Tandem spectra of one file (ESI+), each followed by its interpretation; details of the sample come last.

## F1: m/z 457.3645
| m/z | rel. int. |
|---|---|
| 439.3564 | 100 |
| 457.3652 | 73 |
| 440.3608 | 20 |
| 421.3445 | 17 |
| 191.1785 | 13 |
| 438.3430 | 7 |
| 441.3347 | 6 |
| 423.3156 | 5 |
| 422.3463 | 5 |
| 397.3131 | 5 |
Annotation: The ion is C30H49O3+. A better scan would help confirm this. RT = 612 s

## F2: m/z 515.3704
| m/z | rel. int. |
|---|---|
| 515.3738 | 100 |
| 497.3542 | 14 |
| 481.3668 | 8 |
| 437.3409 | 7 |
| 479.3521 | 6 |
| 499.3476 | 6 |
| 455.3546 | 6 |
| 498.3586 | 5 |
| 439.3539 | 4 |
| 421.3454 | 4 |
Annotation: No confident formula. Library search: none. RT = 612 s

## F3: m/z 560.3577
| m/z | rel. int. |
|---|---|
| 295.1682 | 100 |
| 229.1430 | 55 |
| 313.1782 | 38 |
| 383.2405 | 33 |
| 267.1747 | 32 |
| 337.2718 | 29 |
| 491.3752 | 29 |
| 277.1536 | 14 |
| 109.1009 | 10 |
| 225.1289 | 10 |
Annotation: Tentative composition C32H50NO7+. The call may need more than this one scan. Confidence 0.60. RT = 617 s.
Peak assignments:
109.1009 = C8H13+
229.1430 = C12H21O4+
295.1682 = C20H23O2+
313.1782 = C20H25O3+
337.2718 = C21H37O3+
383.2405 = C21H35O6+

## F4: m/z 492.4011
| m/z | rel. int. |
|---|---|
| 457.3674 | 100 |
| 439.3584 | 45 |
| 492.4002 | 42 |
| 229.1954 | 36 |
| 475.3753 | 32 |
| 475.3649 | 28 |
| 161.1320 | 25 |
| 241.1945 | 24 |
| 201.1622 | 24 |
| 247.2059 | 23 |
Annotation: Tentative composition C30H54NO4+. A better scan would help confirm this. RT = 619 s

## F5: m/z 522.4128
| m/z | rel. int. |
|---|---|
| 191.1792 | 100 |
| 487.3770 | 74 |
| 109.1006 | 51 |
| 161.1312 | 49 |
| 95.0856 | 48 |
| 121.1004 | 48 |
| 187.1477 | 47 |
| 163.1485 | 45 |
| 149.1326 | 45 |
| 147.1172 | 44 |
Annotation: Likely formula C31H52O5 ([M+NH4]+, ion C31H56NO5+). Confidence 0.98. RT = 622 s.
Peak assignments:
95.0856 = C7H11+
109.1006 = C8H13+
161.1312 = C12H17+
187.1477 = C14H19+
487.3770 = C31H51O4+ loss of H2O + NH3

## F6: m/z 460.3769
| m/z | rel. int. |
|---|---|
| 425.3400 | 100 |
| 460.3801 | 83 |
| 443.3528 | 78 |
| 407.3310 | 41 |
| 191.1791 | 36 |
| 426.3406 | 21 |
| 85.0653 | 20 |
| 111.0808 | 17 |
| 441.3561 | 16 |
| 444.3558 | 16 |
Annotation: Neutral losses: H2O + NH3 to 425.3400. No confident formula. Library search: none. RT = 625 s

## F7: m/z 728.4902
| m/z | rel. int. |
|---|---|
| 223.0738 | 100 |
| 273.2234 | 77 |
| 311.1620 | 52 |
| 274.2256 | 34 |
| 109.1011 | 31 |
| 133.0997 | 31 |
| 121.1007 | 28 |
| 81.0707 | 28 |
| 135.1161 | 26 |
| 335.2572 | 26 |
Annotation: Tentative composition C39H70NO11+. RT = 626 s

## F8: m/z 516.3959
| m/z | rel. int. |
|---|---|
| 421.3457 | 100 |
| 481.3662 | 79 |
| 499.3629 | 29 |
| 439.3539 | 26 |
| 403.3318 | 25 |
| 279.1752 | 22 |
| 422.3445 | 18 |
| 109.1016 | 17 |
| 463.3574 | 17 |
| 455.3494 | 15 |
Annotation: No confident formula. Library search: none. RT = 643 s

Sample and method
Organism or sample type: Euphorbia abdelkuri
MS platform: maXis
Study design: Pooled ethyl acetate extracts of 43 Euphorbia species from a botanical garden greenhouse were profiled by LC-MS/MS to compare specialized metabolite diversity across species and subgeneric clades. The design is a species survey with one pooled extract per species.
Extract: ethyl acetate then acetonitrile
Material: whole plant, pooled specimens
Method: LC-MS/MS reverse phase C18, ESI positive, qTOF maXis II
Setting: botanical garden greenhouse
Dataset: Metabolomic profiles of 43 Euphorbia species
